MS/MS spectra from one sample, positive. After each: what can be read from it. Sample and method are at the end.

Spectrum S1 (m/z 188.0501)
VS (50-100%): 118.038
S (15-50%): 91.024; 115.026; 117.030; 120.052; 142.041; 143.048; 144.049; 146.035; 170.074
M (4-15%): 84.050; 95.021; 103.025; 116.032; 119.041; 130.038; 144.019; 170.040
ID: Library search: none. No formula scored well. Precursor loses H2O to 170.040. Elutes at 74 s.

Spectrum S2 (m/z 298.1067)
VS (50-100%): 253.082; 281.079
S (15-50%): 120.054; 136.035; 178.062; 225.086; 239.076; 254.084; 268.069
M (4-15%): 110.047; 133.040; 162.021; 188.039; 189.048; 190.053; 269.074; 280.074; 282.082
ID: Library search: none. No formula scored well. Precursor loses NH3 to 281.079. Elutes at 137 s.

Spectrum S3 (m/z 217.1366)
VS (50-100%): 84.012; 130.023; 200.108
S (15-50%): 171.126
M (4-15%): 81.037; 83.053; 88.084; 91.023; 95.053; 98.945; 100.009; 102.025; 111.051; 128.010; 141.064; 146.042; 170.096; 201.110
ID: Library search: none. No formula scored well. Elutes at 118 s.

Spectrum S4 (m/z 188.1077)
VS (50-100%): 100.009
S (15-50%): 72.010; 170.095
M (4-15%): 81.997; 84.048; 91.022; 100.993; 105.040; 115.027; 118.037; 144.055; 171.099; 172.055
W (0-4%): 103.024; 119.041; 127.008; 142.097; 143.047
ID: Tentative composition C12H14NO+. Much of the strong signal is not assigned to this ion. Elutes at 167 s.

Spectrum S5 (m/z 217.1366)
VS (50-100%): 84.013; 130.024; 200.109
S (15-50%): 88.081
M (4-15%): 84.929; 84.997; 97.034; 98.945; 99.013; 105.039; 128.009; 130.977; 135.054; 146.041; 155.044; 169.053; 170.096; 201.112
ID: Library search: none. No formula scored well. Precursor loses NH3 to 200.109. Elutes at 116 s.

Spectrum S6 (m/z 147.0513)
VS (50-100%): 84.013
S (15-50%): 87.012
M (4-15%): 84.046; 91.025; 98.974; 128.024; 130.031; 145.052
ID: Tentative composition C3H7N4O3+. Much of the strong signal is not assigned to this ion. Elutes at 83 s.

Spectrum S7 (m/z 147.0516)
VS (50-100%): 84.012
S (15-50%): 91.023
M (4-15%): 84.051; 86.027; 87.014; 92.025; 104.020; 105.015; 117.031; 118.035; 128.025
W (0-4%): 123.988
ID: Tentative composition C3H7N4O3+. A better scan would help confirm this. Much of the strong signal is not assigned to this ion. Elutes at 76 s.

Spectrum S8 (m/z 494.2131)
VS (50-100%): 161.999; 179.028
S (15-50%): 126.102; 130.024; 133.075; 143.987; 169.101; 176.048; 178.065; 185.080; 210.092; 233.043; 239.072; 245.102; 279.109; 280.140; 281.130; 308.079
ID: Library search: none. No formula scored well. Small ions: 169.101 C13H13+, 126.102 C6H12N3+. Elutes at 167 s.

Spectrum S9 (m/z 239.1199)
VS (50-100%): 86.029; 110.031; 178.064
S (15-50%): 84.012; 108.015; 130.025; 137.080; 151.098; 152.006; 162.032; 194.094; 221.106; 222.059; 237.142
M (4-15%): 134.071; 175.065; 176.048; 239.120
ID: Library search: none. No formula scored well. Elutes at 82 s.

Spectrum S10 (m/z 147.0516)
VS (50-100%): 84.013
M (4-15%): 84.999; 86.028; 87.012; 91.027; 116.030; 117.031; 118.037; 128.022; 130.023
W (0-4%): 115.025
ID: Tentative composition C3H7N4O3+. A better scan would help confirm this. Much of the strong signal is not assigned to this ion. Elutes at 78 s.

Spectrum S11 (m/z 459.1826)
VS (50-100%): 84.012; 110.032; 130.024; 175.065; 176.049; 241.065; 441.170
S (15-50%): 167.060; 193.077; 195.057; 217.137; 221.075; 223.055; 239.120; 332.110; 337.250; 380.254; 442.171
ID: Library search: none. No formula scored well. Precursor loses H2O to 441.170. Elutes at 82 s.

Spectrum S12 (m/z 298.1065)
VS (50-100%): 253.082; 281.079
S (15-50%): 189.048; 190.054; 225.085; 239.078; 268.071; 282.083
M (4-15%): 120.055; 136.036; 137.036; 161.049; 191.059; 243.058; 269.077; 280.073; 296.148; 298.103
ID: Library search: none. No formula scored well. Precursor loses NH3 to 281.079. Small ions: 120.055 C6H6N3+. Elutes at 136 s.

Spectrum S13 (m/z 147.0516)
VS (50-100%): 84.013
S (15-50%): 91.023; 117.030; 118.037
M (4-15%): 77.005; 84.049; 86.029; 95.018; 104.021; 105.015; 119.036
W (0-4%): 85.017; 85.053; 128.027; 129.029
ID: Tentative composition C3H7N4O3+. A better scan would help confirm this. Elutes at 72 s.

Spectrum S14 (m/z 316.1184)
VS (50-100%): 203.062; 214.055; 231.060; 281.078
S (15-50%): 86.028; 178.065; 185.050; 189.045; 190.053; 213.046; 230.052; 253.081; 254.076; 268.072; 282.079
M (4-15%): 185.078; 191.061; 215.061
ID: Tentative composition C17H18NO5+. Much of the strong signal is not assigned to this ion. Elutes at 136 s.

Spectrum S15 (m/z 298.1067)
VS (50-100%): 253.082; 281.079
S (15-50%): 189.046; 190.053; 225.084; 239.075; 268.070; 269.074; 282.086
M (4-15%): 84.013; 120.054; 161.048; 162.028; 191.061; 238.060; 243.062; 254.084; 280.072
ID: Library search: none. Candidate ion formulas, none certain: C10H21NO7P+ (score 0.22, explains 53%). Precursor loses NH3 to 281.079. Elutes at 134 s.

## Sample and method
Species: Chlorophyllum brunneum
Mass spectrometer: impact HD
Extract: methanol
Material: mushroom fruiting body tissue
Setting: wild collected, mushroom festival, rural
Dataset: Mount Pisgah Mushrooms 2019 Samples
